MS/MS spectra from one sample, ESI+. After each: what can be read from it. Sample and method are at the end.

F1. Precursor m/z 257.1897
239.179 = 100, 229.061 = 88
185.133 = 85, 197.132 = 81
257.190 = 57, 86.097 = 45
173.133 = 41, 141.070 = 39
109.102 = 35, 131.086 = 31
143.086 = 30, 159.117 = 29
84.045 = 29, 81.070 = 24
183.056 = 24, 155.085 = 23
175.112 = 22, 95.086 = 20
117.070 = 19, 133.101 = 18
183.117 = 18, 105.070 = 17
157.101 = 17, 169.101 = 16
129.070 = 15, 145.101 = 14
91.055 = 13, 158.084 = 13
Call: Mass differences fit H2O to 239.179. Low-mass fragments fit 173.133 C13H17+, 169.101 C13H13+, 159.117 C12H15+, 157.101 C12H13+, 145.101 C11H13+, 143.086 C11H11+, 141.070 C11H9+, 133.101 C10H13+, 131.086 C10H11+, 117.070 C9H9+, 109.102 C8H13+, 105.070 C8H9+, 95.086 C7H11+, 91.055 C7H7+, 81.070 C6H9+. No formula scored well. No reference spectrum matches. tR 12.9 min.

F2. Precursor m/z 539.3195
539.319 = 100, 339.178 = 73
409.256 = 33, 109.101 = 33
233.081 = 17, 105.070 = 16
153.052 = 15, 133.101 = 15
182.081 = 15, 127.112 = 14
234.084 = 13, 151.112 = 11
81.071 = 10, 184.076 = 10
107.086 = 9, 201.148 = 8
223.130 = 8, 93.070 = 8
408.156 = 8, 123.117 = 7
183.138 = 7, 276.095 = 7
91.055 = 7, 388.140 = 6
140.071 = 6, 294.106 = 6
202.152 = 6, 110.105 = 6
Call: Low-mass fragments fit 151.112 C10H15O+, 140.071 C7H10NO2+, 133.101 C10H13+, 127.112 C8H15O+, 123.117 C9H15+, 109.101 C8H13+, 107.086 C8H11+, 105.070 C8H9+, 93.070 C7H9+, 91.055 C7H7+. No formula scored well. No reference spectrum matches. tR 12.9 min.

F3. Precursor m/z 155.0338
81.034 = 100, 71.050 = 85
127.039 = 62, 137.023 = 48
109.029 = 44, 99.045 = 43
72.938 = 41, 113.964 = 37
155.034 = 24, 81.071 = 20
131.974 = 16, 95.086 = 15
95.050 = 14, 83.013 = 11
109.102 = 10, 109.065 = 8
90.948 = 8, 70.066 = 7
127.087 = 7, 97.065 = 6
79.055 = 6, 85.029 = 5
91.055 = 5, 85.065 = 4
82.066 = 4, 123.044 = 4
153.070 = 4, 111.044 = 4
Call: Likely patulin, O=C1C=C2C(=CCOC2O)O1 or a close isomer (C7H6O4, [M+H]+). Confidence 0.72. tR 12.9 min.
Peak assignments: m/z 71.050 C4H7O+ | m/z 81.034 C5H5O+ | m/z 83.013 C4H3O2+ | m/z 85.029 C4H5O2+ | m/z 99.045 C5H7O2+ | m/z 109.029 C6H5O2+ | m/z 127.039 C6H7O3+ | m/z 137.023 C7H5O3+ | m/z 155.034 C7H7O4+ (precursor)
Candidates for C7H6O4 [M+H]+, with the chance of each: patulin, O=C1C=C2C(=CCOC2O)O1: 48% | neopatulin, O=C1C=C2COC(O)C=C2O1: 6% | other: 46%

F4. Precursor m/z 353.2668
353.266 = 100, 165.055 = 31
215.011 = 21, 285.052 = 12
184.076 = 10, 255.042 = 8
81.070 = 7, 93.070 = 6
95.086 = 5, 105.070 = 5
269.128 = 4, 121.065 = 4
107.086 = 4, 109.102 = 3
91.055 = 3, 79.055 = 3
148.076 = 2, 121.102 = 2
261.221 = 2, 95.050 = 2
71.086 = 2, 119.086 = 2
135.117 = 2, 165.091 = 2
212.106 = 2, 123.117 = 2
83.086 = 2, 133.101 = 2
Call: Low-mass fragments fit 148.076 C9H10NO+, 135.117 C10H15+, 133.101 C10H13+, 123.117 C9H15+, 121.102 C9H13+, 121.065 C8H9O+, 119.086 C9H11+, 109.102 C8H13+, 107.086 C8H11+, 105.070 C8H9+, 95.086 C7H11+, 95.050 C6H7O+, 93.070 C7H9+, 91.055 C7H7+, 83.086 C6H11+, 81.070 C6H9+, 79.055 C6H7+, 71.086 C5H11+. No formula scored well. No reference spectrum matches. tR 12.9 min.

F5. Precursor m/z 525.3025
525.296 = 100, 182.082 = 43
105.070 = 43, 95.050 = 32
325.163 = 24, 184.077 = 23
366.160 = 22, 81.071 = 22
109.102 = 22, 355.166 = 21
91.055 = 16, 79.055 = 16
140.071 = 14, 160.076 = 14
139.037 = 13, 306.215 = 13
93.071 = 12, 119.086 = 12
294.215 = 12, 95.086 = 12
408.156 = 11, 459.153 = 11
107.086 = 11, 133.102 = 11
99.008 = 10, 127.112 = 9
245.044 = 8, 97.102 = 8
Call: Low-mass fragments fit 140.071 C7H10NO2+, 133.102 C10H13+, 127.112 C8H15O+, 119.086 C9H11+, 109.102 C8H13+, 107.086 C8H11+, 105.070 C8H9+, 99.008 C4H3O3+, 95.050 C6H7O+, 93.071 C7H9+. No formula scored well. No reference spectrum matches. tR 12.9 min.

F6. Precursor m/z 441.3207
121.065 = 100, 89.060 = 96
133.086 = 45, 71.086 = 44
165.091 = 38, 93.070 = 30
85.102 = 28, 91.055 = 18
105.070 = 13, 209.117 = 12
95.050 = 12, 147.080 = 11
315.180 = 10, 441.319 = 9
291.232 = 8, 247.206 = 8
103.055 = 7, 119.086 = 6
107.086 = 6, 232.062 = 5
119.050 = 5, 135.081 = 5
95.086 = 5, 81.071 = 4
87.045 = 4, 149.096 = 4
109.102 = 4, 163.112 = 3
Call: Tentatively CCCCCCCCCc1ccc(OCCOCCOCCOCCOCCO)cc1 or a related isomer (C25H44O6, [M+H]+). Confidence 0.52. tR 12.9 min.
Peak assignments: m/z 71.086 C5H11+ | m/z 81.071 C6H9+ | m/z 85.102 C6H13+ | m/z 87.045 C4H7O2+ | m/z 91.055 C7H7+ | m/z 93.070 C7H9+ | m/z 95.050 C6H7O+ | m/z 95.086 C7H11+ | m/z 103.055 C8H7+ | m/z 105.070 C8H9+ | m/z 107.086 C8H11+ | m/z 119.050 C8H7O+ | m/z 119.086 C9H11+ | m/z 121.065 C8H9O+ | m/z 135.081 C9H11O+ | m/z 147.080 C10H11O+ | m/z 149.096 C10H13O+ | m/z 165.091 C10H13O2+ | m/z 209.117 C12H17O3+ | m/z 247.206 C17H27O+ | m/z 441.319 C25H45O6+ (precursor)
Candidates for C25H44O6 [M+H]+, with the chance of each: CCCCCCCCCc1ccc(OCCOCCOCCOCCOCCO)cc1: 28% | CCCCCCC(C)(C)c1ccc(OCCOCCOCCOCCOCCO)cc1: 14% | other: 58%

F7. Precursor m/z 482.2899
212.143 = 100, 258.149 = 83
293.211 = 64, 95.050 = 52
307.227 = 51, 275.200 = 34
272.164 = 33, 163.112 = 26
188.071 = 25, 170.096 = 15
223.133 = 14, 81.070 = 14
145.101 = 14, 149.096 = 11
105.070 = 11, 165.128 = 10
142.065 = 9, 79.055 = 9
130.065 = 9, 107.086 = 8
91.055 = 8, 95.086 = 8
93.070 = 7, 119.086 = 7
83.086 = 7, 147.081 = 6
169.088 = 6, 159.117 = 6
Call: C29H40NO5+; most likely C29H39NO5 as [M+H]+. No structure assigned. Confidence 0.79. tR 12.9 min.
Peak assignments: m/z 79.055 C6H7+ | m/z 81.070 C6H9+ | m/z 83.086 C6H11+ | m/z 91.055 C7H7+ | m/z 93.070 C7H9+ | m/z 95.050 C6H7O+ | m/z 95.086 C7H11+ | m/z 105.070 C8H9+ | m/z 107.086 C8H11+ | m/z 119.086 C9H11+ | m/z 130.065 C9H8N+ | m/z 142.065 C10H8N+ | m/z 145.101 C11H13+ | m/z 147.081 C10H11O+ | m/z 149.096 C10H13O+ | m/z 159.117 C12H15+ | m/z 163.112 C11H15O+ | m/z 165.128 C11H17O+ | m/z 170.096 C12H12N+ | m/z 188.071 C11H10NO2+ | m/z 212.143 C15H18N+ | m/z 223.133 C13H19O3+ | m/z 258.149 C16H20NO2+ | m/z 272.164 C17H22NO2+ | m/z 275.200 C18H27O2+ | m/z 293.211 C18H29O3+

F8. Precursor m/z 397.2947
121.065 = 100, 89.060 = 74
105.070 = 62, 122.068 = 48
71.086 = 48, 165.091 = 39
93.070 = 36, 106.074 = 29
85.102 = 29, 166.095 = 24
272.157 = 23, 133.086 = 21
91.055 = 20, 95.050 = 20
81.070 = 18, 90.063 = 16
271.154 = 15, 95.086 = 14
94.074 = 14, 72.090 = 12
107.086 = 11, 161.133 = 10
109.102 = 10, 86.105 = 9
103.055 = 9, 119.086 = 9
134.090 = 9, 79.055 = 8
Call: Tentatively nonoxynol 4, CCCCCCCCCc1ccc(OCCOCCOCCOCCO)cc1 or a related isomer (C23H40O5, [M+H]+). Confidence 0.50. tR 12.9 min.
Peak assignments: m/z 71.086 C5H11+ | m/z 79.055 C6H7+ | m/z 81.070 C6H9+ | m/z 85.102 C6H13+ | m/z 91.055 C7H7+ | m/z 93.070 C7H9+ | m/z 95.050 C6H7O+ | m/z 95.086 C7H11+ | m/z 103.055 C8H7+ | m/z 105.070 C8H9+ | m/z 107.086 C8H11+ | m/z 109.102 C8H13+ | m/z 119.086 C9H11+ | m/z 121.065 C8H9O+ | m/z 161.133 C12H17+ | m/z 165.091 C10H13O2+ | m/z 271.154 C14H23O5+
Candidates for C23H40O5 [M+H]+, with the chance of each: nonoxynol 4, CCCCCCCCCc1ccc(OCCOCCOCCOCCO)cc1: 28% | CCCCCCC(C)(C)c1ccc(OCCOCCOCCOCCO)cc1: 9% | other: 63%

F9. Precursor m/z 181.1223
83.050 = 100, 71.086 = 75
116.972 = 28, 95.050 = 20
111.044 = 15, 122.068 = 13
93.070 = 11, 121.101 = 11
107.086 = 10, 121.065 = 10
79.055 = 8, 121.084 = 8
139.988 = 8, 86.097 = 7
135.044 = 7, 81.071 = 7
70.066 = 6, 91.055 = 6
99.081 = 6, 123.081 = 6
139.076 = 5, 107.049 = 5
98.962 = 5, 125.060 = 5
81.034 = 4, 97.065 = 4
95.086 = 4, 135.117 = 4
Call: C11H17O2+; most likely C11H16O2 as [M+H]+. No structure assigned. Confidence 0.81. tR 13.0 min.
Peak assignments: m/z 71.086 C5H11+ | m/z 79.055 C6H7+ | m/z 81.034 C5H5O+ | m/z 81.071 C6H9+ | m/z 83.050 C5H7O+ | m/z 91.055 C7H7+ | m/z 93.070 C7H9+ | m/z 95.050 C6H7O+ | m/z 97.065 C6H9O+ | m/z 99.081 C6H11O+ | m/z 107.049 C7H7O+ | m/z 107.086 C8H11+ | m/z 111.044 C6H7O2+ | m/z 121.065 C8H9O+ | m/z 121.101 C9H13+ | m/z 123.081 C8H11O+ | m/z 125.060 C7H9O2+ | m/z 139.076 C8H11O2+

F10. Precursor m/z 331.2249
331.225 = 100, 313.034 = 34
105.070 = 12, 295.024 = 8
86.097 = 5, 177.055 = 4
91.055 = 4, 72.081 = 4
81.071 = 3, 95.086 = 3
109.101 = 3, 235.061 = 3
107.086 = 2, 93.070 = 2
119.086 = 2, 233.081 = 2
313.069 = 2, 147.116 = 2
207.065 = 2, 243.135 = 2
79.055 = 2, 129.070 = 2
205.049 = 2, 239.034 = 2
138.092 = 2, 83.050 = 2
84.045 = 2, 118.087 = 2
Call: Low-mass fragments fit 138.092 C8H12NO+, 129.070 C10H9+, 119.086 C9H11+, 118.087 C5H12NO2+, 109.101 C8H13+, 107.086 C8H11+, 105.070 C8H9+, 95.086 C7H11+, 93.070 C7H9+, 91.055 C7H7+, 86.097 C5H12N+, 84.045 C4H6NO+, 83.050 C5H7O+, 79.055 C6H7+, 72.081 C4H10N+. Possible markers: 86.097 (leucine or isoleucine immonium). No formula scored well. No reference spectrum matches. tR 13.0 min.

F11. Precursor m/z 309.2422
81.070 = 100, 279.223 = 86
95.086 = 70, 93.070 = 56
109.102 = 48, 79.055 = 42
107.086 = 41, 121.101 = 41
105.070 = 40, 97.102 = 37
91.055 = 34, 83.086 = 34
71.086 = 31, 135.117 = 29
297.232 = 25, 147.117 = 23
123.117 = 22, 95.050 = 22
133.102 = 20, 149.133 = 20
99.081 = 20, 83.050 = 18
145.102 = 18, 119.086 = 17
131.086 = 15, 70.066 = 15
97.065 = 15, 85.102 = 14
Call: Low-mass fragments fit 149.133 C11H17+, 147.117 C11H15+, 135.117 C10H15+, 133.102 C10H13+, 123.117 C9H15+, 121.101 C9H13+, 119.086 C9H11+, 109.102 C8H13+, 107.086 C8H11+, 105.070 C8H9+, 99.081 C6H11O+, 97.102 C7H13+, 97.065 C6H9O+, 95.086 C7H11+, 95.050 C6H7O+, 93.070 C7H9+, 91.055 C7H7+, 85.102 C6H13+, 83.086 C6H11+, 83.050 C5H7O+, 81.070 C6H9+, 79.055 C6H7+, 70.066 C4H8N+. Possible markers: 91.055 (benzyl or tropylium). No formula scored well. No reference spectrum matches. tR 13.0 min.

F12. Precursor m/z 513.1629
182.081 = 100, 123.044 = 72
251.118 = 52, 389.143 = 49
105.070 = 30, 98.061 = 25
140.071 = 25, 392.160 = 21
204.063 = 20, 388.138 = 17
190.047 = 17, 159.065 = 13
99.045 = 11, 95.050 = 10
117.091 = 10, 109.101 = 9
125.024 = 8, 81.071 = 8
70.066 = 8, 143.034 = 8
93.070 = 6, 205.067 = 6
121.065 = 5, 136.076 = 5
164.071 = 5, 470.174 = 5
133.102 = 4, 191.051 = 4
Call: Low-mass fragments fit 143.034 C6H7O4+, 140.071 C7H10NO2+, 136.076 C8H10NO+, 125.024 C6H5O3+, 123.044 C7H7O2+, 121.065 C8H9O+, 117.091 C6H13O2+, 109.101 C8H13+, 105.070 C8H9+, 99.045 C5H7O2+, 98.061 C5H8NO+, 95.050 C6H7O+, 93.070 C7H9+, 70.066 C4H8N+. No formula scored well. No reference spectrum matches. tR 13.0 min.

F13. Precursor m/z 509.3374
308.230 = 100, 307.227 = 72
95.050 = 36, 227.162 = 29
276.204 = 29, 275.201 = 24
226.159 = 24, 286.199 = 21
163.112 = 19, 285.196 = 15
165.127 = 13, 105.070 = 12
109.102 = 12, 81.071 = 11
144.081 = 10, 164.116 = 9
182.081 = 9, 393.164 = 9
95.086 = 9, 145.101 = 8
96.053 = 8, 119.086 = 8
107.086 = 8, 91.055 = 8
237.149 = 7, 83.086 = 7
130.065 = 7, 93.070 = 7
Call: Low-mass fragments fit 163.112 C11H15O+, 144.081 C10H10N+, 130.065 C9H8N+, 119.086 C9H11+, 109.102 C8H13+, 107.086 C8H11+, 105.070 C8H9+, 95.086 C7H11+, 95.050 C6H7O+, 93.070 C7H9+, 91.055 C7H7+, 83.086 C6H11+, 81.071 C6H9+. No formula scored well. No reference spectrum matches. tR 13.0 min.

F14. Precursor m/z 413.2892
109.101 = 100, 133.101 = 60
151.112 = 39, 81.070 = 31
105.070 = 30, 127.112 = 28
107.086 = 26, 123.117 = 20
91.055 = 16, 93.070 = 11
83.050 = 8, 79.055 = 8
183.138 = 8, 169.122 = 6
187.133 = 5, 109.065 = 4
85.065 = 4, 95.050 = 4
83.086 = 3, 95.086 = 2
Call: Ranked ion formulas (unconfirmed): C23H41O6+ (94% of fragment height). If right, neutral C23H40O6, [M+H]+. Assuming C23H41O6+: main product ions: 187.133 C10H19O3+, 183.138 C11H19O2+, 169.122 C10H17O2+, 151.112 C10H15O+, 133.101 C10H13+, 127.112 C8H15O+, 123.117 C9H15+, 109.101 C8H13+, 109.065 C7H9O+, 107.086 C8H11+, 105.070 C8H9+, 93.070 C7H9+, 91.055 C7H7+, 85.065 C5H9O+, 83.050 C5H7O+, 81.070 C6H9+, 79.055 C6H7+. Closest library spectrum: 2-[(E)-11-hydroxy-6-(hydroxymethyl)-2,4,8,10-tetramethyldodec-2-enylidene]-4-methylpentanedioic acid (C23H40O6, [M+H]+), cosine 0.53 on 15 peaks; too weak to name it. tR 13.0 min.

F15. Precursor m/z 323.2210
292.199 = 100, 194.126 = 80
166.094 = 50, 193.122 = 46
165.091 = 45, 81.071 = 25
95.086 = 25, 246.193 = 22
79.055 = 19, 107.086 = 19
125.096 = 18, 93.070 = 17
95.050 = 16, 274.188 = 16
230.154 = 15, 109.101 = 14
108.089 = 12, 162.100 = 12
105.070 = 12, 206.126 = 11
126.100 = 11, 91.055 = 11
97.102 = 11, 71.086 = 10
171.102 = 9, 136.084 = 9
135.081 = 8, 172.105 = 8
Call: Low-mass fragments fit 171.102 C9H15O3+, 135.081 C9H11O+, 125.096 C8H13O+, 109.101 C8H13+, 107.086 C8H11+, 105.070 C8H9+, 97.102 C7H13+, 95.086 C7H11+, 95.050 C6H7O+, 93.070 C7H9+, 91.055 C7H7+, 79.055 C6H7+. No formula scored well. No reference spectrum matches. tR 13.1 min.

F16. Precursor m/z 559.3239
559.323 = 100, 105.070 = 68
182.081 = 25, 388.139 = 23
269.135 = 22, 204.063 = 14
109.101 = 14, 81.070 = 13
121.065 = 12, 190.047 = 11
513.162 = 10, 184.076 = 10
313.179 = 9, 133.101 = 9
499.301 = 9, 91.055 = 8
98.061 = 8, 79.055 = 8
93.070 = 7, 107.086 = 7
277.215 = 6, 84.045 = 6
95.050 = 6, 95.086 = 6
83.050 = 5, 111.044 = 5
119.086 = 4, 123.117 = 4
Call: Ion formula probably C30H48NaO8+. Confidence 0.51. tR 13.1 min.
Peak assignments: m/z 79.055 C6H7+ | m/z 81.070 C6H9+ | m/z 83.050 C5H7O+ | m/z 91.055 C7H7+ | m/z 93.070 C7H9+ | m/z 95.050 C6H7O+ | m/z 95.086 C7H11+ | m/z 105.070 C8H9+ | m/z 107.086 C8H11+ | m/z 109.101 C8H13+ | m/z 111.044 C6H7O2+ | m/z 119.086 C9H11+ | m/z 121.065 C8H9O+ | m/z 123.117 C9H15+ | m/z 133.101 C10H13+ | m/z 277.215 C16H30NaO2+ | m/z 313.179 C18H26NaO3+ | m/z 559.323 C30H48NaO8+ (precursor)
Candidates for C30H48O8 [M+Na]+, with the chance of each: Pladienolide B, CCC(O)C(C)C1OC1CC(C)C=CC=C(C)C1OC(=O)CC(O)CCC(C)(O)C(OC(C)=O)C=CC1C: 14% | CCC(O)C(C)C1OC1CC(C)(O)C=CC=C(C)C1OC(=O)CC(O)CCC(C)C(OC(C)=O)C=CC1C: 6% | CC(=O)OC1C=CC(C)C(C(C)=CC=CC(C)CC=CC(C)C(O)C(C)O)OC(=O)CC(O)CCC1(C)O: 4% | other: 76%

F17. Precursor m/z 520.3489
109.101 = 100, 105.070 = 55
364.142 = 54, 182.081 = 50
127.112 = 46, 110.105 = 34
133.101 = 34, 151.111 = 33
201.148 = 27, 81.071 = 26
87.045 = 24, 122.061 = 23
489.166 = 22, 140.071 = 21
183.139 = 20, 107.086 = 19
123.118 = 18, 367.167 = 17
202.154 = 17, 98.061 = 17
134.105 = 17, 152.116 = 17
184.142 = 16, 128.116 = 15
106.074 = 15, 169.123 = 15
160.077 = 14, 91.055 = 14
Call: Low-mass fragments fit 169.123 C10H17O2+, 140.071 C7H10NO2+, 133.101 C10H13+, 127.112 C8H15O+, 123.118 C9H15+, 122.061 C7H8NO+, 109.101 C8H13+, 105.070 C8H9+, 87.045 C4H7O2+, 81.071 C6H9+. No formula scored well. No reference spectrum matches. tR 13.1 min.

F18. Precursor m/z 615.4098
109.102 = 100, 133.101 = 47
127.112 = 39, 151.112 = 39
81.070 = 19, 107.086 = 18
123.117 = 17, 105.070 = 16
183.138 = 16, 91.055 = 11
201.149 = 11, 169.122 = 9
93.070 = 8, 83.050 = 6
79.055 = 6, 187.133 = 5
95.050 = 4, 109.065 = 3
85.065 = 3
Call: Ranked ion formulas (unconfirmed): C33H59O10+ (100% of fragment height). If right, neutral C33H58O10, [M+H]+. Assuming C33H59O10+: fragment formulas: 201.149 C11H21O3+, 187.133 C10H19O3+, 183.138 C11H19O2+, 169.122 C10H17O2+, 151.112 C10H15O+, 133.101 C10H13+, 127.112 C8H15O+, 123.117 C9H15+, 109.102 C8H13+, 107.086 C8H11+, 105.070 C8H9+, 95.050 C6H7O+, 93.070 C7H9+, 91.055 C7H7+, 83.050 C5H7O+, 81.070 C6H9+, 79.055 C6H7+. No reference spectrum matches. tR 13.1 min.

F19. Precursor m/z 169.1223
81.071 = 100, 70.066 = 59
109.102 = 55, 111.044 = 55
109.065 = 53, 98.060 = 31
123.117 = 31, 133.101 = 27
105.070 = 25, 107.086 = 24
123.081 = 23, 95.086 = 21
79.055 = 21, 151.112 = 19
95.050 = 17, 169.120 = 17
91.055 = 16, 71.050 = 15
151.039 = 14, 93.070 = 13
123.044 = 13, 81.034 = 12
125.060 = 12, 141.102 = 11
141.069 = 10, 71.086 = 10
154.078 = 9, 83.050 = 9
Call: Mass differences fit 2 H2O to 133.101, CH2O2 to 123.117, C2H6O to 123.081, C2H4O2 to 109.102. Low-mass fragments fit 151.112 C10H15O+, 125.060 C7H9O2+, 123.117 C9H15+, 123.081 C8H11O+, 111.044 C6H7O2+, 109.102 C8H13+, 109.065 C7H9O+, 107.086 C8H11+, 98.060 C5H8NO+, 95.086 C7H11+, 95.050 C6H7O+, 93.070 C7H9+, 83.050 C5H7O+, 81.071 C6H9+, 79.055 C6H7+, 71.086 C5H11+. No formula scored well. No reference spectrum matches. tR 13.1 min.

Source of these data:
Study organism: Streptomyces
Acquired on: Q Exactive
Extract: methanol
Genotype: wild type
Project: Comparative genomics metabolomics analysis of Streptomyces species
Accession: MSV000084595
